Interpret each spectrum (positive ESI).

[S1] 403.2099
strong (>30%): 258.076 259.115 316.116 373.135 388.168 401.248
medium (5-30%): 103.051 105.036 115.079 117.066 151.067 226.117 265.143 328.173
Precursor loses C2H5NO2 to 328.173. Eluted at 16.2 min.

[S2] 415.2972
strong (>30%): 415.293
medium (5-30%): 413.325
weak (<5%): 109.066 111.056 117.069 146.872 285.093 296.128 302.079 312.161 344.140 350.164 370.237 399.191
Precursor loses C2H7N to 370.237. Fragments with one fitting formula: 111.056 C5H7N2O+, 109.066 C7H9O+. Eluted at 16.8 min.

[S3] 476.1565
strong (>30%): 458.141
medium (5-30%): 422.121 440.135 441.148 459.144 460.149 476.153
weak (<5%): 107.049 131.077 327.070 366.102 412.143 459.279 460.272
Precursor loses H2O to 458.141, 2 H2O to 440.135. Eluted at 17.7 min.

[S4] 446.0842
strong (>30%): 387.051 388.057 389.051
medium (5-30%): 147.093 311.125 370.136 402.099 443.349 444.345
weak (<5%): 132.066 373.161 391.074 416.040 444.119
Candidate ion formulas, none certain: C16H20N3O10S+, score 0.18. Eluted at 17.7 min.

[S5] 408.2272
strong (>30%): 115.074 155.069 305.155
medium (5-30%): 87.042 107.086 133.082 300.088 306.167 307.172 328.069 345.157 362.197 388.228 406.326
Fragments with one fitting formula: 107.086 C8H11+. Eluted at 16.3 min.

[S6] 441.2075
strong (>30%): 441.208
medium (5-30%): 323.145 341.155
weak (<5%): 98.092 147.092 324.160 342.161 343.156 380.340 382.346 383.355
Candidate ion formulas, none certain: C17H33N2O11+, score 0.12. Eluted at 17.1 min.

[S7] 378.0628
strong (>30%): 291.032 [C17H8ClN2O+ (loss of C3H5NO2)] 347.023
medium (5-30%): 263.036 [C16H8ClN2+] 293.023 348.027 349.016 365.032 367.023 378.058 [C20H13ClN3O3+ (precursor)]
weak (<5%): 265.028 292.024 313.348 358.273 366.032
Ion formula probably C20H13ClN3O3+. Eluted at 16.4 min.
Ranked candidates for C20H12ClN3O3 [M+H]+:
  CNC(=O)c1c(=O)n2c(c3[nH]c4ccc(Cl)cc4c13)C(=O)c1ccccc1-2 (0.38)
  CNC(=O)c1c2c(c3c(O)c4ccccc4n3c1=O)=Nc1ccc(Cl)cc1-2 (0.17)
  not listed (0.45)

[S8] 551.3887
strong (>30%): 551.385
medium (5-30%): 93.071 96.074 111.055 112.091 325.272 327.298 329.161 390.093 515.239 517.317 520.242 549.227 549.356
Fragments with one fitting formula: 111.055 C5H7N2O+, 93.071 C7H9+. Eluted at 16.4 min.

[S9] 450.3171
strong (>30%): 414.297 [C26H40NO3+ (loss of 2 H2O)]
medium (5-30%): 79.076 105.063 112.034 135.114 267.140 274.096 289.060 321.358 333.175 339.264 [C24H35O+] 372.256 414.435 415.307
Likely Glycoursodeoxycholic acid, CC(CCC(=O)NCC(=O)O)C1CCC2C3C(O)CC4CC(O)CCC4(C)C3CCC12C or a close isomer (C26H43NO5, [M+H]+). A better scan would help confirm this. Eluted at 16.8 min.

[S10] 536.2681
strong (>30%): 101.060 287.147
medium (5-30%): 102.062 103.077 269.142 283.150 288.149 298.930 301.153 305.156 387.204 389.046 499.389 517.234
Candidate ion formulas, none certain: C24H42NO12+, score 0.17; C31H38NO7+, score 0.09. Eluted at 17.5 min.

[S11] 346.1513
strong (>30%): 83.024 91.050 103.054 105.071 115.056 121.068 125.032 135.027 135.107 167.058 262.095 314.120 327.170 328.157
Fragments with one fitting formula: 83.024 C3H3N2O+. Eluted at 16.1 min.

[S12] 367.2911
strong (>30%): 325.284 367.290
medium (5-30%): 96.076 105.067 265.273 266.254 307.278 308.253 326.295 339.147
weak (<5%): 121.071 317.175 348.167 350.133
Not annotated. Eluted at 16.7 min.

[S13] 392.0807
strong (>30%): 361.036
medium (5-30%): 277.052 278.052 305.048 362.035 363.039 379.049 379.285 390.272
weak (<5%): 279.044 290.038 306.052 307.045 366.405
Precursor loses CH5N to 361.036. Candidate ion formulas, none certain: C18H16ClFN3O4+, score 0.08. Eluted at 18.0 min.

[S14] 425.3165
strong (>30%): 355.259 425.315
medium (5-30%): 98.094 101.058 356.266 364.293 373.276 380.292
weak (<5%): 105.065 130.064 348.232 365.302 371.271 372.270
Precursor loses CH3NO to 380.292. Candidate ion formulas, none certain: C27H41N2O2+, score 0.20. Eluted at 16.6 min.

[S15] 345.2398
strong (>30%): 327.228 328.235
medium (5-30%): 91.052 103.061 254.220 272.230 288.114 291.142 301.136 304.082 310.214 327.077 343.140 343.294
Ion formula probably C22H33O3+. A better scan would help confirm this. Eluted at 17.6 min.

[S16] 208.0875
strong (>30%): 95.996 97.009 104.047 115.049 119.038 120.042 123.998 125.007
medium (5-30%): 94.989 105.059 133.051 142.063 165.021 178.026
Unknown. Eluted at 16.0 min.

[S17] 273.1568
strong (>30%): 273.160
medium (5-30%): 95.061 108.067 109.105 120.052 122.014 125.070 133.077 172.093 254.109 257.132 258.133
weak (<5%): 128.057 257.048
Fragments with one fitting formula: 95.061 C5H7N2+. Candidate ion formulas, none certain: C11H21N4O4+, score 0.08. Eluted at 16.7 min.

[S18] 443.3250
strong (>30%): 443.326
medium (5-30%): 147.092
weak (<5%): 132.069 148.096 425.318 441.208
Candidate ion formulas, none certain: C27H43N2O3+, score 0.36. Eluted at 17.4 min.

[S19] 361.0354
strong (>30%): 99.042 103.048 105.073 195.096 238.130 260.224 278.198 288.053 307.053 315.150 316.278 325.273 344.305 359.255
Fragments with one fitting formula: 103.048 C3H7N2O2+. Eluted at 17.9 min.

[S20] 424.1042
strong (>30%): 305.050 [C18H10ClN2O+] 306.057 349.073 [C20H14ClN2O2+ (loss of C2H5NO2)] 378.099 [C21H17ClN3O2+ (loss of CH2O2)] 406.093 [C22H17ClN3O3+ (loss of H2O)]
medium (5-30%): 307.054 308.055 [C17H11ClN3O+] 334.056 [C15H13ClN3O4+ (loss of C7H6)] 335.054 [C19H12ClN2O2+ (loss of C3H7NO2)] 351.070 363.077 379.098 380.093 408.098
Ion formula probably C22H19ClN3O4+. Eluted at 17.7 min.
Ranked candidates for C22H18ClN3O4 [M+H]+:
  CNC(=O)C1(O)C(=O)n2c(c(OC)c3ccccc32)-c2c1c1cc(Cl)ccc1n2C (0.30)
  CNC(=O)C1(O)C(=O)c2c(n(C)c3ccc(Cl)cc23)-c2c(OC)c3ccccc3n21 (0.16)
  not listed (0.54)

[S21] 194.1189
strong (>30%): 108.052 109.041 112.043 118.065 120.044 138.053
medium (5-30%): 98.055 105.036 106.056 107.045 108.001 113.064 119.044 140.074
Likely formula C11H15NO2 ([M+H]+, ion C11H16NO2+). Much of the strong signal is not assigned to this ion. Eluted at 16.0 min.

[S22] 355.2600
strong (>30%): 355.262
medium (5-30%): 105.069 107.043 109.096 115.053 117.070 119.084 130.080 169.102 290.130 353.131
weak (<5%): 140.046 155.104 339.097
Candidate ion formulas, none certain: C19H35N2O4+, score 0.11. Eluted at 16.5 min.

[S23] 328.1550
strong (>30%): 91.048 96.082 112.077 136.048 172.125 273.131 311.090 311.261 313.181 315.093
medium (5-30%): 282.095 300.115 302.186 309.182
Fragments with one fitting formula: 96.082 C6H10N+. Eluted at 16.1 min.

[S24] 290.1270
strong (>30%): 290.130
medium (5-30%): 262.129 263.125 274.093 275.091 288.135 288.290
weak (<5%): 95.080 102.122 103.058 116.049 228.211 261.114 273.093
Precursor loses CO to 262.129. Eluted at 16.4 min.

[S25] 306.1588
strong (>30%): 274.133 [C18H16N3+ (loss of CH4O)] 306.160 [C19H20N3O+ (precursor)]
medium (5-30%): 103.050 118.062 258.103 [C17H12N3+ (loss of C2H8O)] 259.104 272.120 [C18H14N3+ (loss of CH6O)] 273.125 275.133
weak (<5%): 91.054 120.077 130.076 147.084
Likely formula C19H19N3O ([M+H]+, ion C19H20N3O+). Eluted at 16.7 min.

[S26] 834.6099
strong (>30%): 355.263 [C24H35O2+] 356.265 373.272 [C24H37O3+] 374.274 426.320 [C24H44NO5+] 427.320 [C28H43O3+] 818.583
medium (5-30%): 319.256 357.273 [C24H37O2+] 391.295 [C28H39O+] 428.319 [C27H42NO3+] 817.579 [C48H81O10+ (loss of NH3)] 819.605 820.587
Ion formula probably C48H84NO10+. Eluted at 16.5 min.

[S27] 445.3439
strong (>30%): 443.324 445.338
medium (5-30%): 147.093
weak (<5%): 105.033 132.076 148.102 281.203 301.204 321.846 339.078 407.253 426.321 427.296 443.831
Candidate ion formulas, none certain: C27H45N2O3+, score 0.17. Eluted at 17.6 min.

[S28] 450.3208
strong (>30%): 414.300 [C26H40NO3+ (loss of 2 H2O)]
medium (5-30%): 280.181 321.263 [C17H37O5+] 339.270 [C24H35O+] 415.293
weak (<5%): 105.070 107.084 119.082 121.105 145.098 332.215 340.278 416.301 432.302
[M+H]+ of C26H43NO5: Glycoursodeoxycholic acid, CC(CCC(=O)NCC(=O)O)C1CCC2C3C(O)CC4CC(O)CCC4(C)C3CCC12C, or an isomer much like it. Likely class: Steroids and steroid derivatives. A better scan would help confirm this. Eluted at 17.4 min.

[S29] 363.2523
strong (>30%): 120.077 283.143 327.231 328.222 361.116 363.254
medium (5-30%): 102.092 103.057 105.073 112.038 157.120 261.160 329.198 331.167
Ion formula probably C22H35O4+. A better scan would help confirm this. Much of the strong signal is not assigned to this ion. Eluted at 17.6 min.

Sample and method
Organism: Bacteria (unidentified marine isolate)
Acquired on: micrOTOF-Q II
Preparation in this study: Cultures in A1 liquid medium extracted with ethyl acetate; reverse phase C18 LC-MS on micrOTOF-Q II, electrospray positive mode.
This injection: method: C18 reverse phase, ESI positive, micrOTOF-Q II; material: bacterial culture extract; extract: ethyl acetate; insecticidal activity class: C; medium: A1 liquid medium
Data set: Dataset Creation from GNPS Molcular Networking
Tags: Marine, Bacteria
MassIVE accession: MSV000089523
